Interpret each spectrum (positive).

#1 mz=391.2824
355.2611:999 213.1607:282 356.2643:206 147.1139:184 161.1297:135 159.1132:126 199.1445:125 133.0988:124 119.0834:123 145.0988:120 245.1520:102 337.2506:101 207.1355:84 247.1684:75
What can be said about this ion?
Composition C24H39O4+; not identified further. This scan alone may not settle the call. Some main peaks are unassigned, so the spectrum may be mixed. It comes off at 5.2 min.

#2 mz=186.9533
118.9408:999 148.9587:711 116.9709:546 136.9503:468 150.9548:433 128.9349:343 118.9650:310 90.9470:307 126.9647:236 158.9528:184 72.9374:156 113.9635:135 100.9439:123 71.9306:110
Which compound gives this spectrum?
Reads as inorganic or metal-containing ion. It comes off at 12.4 min.

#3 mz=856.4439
643.3312:999 397.2061:440 284.1220:420 644.3348:337 856.4449:271[C37H62N9O14+ (precursor)] 496.2771:216 369.2106:155 398.2104:138 497.2761:127 610.3144:120 214.1167:92 709.3860:88 186.1231:86[C8H16N3O2+] 285.1257:67
Identity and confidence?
Ion C37H62N9O14+, likely [M+H]+ of C37H61N9O14; structure open. Class: Carboxylic acids and derivatives. It comes off at 3.0 min.
Structure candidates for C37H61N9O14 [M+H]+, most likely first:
- CCC(C)C(NC(=O)C(CCC(=O)O)NC(=O)CNC(=O)C1CCCN1C(=O)C(NC(=O)C(N)CC(N)=O)C(C)C)C(=O)NC(C(=O)NC(CCC(=O)O)C(=O)O)C(C)C (in silico) 0.07
- CC(C)CC(NC(=O)C(CCC(=O)O)NC(=O)CNC(=O)C1CCCN1C(=O)C(NC(=O)C(N)CC(N)=O)C(C)C)C(=O)NC(C(=O)NC(CCC(=O)O)C(=O)O)C(C)C (in silico) 0.04
- none of these 0.89

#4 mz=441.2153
441.2160:999[C28H29N2O3+ (precursor)] 218.1140:183 208.0749:115[C14H10NO+] 187.0985:114 205.1079:53 265.1321:42[C17H17N2O+] 127.0635:40 237.0968:40 188.1421:39[C13H18N+] 181.0634:38[C13H9O+]
What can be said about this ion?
Tentative composition C28H29N2O3+. It comes off at 4.3 min.
Structure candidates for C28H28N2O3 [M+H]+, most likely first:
- O=C(O)C1(c2ccccc2)CCN(CCC2(c3ccccc3)C(=O)Nc3ccccc32)CC1 (in silico) 0.09
- N#CC(CC[N+]1([O-])CCC(C(=O)O)(c2ccccc2)CC1)(c1ccccc1)c1ccccc1 0.04
- N#Cc1ccc(-c2ccc(OCCCN3CCC(C(=O)O)(c4ccccc4)CC3)cc2)cc1 (in silico) 0.04
- none of these 0.83

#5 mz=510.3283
213.1201:999[C5H17N4O5+] 171.1474:215 199.1424:195 214.1225:153 116.0684:70 70.0672:47 324.1986:43
Annotation?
[M+H]+ of C25H43N5O6; probably CC(C)C(N)C(=O)NC(C(=O)NC(C(=O)N1CCCC1C(=O)N1CCCC1C(=O)O)C(C)C)C(C)C or a near isomer. Class: Polypeptides. It comes off at 2.8 min.
Structure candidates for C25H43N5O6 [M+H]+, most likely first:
- CC(C)C(N)C(=O)NC(C(=O)NC(C(=O)N1CCCC1C(=O)N1CCCC1C(=O)O)C(C)C)C(C)C 0.77
- none of these 0.23

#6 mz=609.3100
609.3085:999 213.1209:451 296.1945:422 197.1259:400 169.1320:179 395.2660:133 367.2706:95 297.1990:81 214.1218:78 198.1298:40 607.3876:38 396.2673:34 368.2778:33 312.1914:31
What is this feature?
Composition C26H50NaO14+; not identified further. Another ion of the same compound would help confirm this. It comes off at 3.3 min.

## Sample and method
Source: Homo sapiens
Instrument: impact
Treatment: surgery (ileocolonic resection or colectomy)
Clinical group: ulcerative colitis
Material: feces
Title: SEED Grants - IBD Fecal
Accession: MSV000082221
